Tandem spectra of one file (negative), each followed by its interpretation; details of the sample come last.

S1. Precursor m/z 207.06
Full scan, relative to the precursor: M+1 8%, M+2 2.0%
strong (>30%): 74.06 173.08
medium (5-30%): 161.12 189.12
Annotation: Best ion formula, uncertain: C10H11N2OS-. May be an in-source fragment. Retention 2259 s. Collision energy 35.

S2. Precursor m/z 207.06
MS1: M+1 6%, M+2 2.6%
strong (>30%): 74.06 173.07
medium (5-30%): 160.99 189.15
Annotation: Best ion formula, uncertain: C10H11N2OS-. May be an in-source fragment. Estimated probability 0.84. Retention 2256 s. Collision energy 35.

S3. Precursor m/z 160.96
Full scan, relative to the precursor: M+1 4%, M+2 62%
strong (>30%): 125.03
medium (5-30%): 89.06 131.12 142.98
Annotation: Ion formula C6H3Cl2O-; adduct and structure open. May be an in-source fragment. Retention 2253 s. Collision energy 35.

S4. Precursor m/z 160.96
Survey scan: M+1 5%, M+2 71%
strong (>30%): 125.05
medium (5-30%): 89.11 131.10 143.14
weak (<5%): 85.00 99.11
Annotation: Ion formula C6H3Cl2O-; adduct and structure open. A better scan would help confirm this. Retention 2261 s. Collision energy 35.

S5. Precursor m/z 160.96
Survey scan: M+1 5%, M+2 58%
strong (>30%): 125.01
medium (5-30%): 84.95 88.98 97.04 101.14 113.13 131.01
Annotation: Ion formula C6H3Cl2O-; adduct and structure open. May be an in-source fragment. Retention 2255 s. Collision energy 35.

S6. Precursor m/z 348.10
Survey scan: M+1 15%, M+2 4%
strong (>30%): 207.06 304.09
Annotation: [M-H]- of C16H19N3O4S; a weak lead is Ampicillin, CC1(C)SC2C(NC(=O)C(N)c3ccccc3)C(=O)N2C1C(=O)O or something close to it. A better scan would help confirm this. Estimated probability 0.68. Retention 2260 s. Collision energy 35.
Candidates for C16H19N3O4S [M-H]-, with the chance of each: Ampicillin, CC1(C)SC2C(NC(=O)C(N)c3ccccc3)C(=O)N2C1C(=O)O (0.68); Penicillin T, CC1(C)SC2C(NC(=O)Cc3ccc(N)cc3)C(=O)N2C1C(=O)O (0.03); not listed (0.29)

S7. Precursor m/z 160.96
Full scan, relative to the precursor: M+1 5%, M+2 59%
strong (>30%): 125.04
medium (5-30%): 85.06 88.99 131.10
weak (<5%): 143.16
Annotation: Best ion formula, uncertain: C6H3Cl2O-. May be an in-source fragment. Retention 2257 s. Collision energy 35.

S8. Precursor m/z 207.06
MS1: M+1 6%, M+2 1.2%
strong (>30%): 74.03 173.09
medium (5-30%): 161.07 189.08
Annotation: Best ion formula, uncertain: C10H11N2OS-. May be an in-source fragment. Retention 2254 s. Collision energy 35.

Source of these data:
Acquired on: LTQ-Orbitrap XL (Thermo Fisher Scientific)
This injection: blank or medium control
Title: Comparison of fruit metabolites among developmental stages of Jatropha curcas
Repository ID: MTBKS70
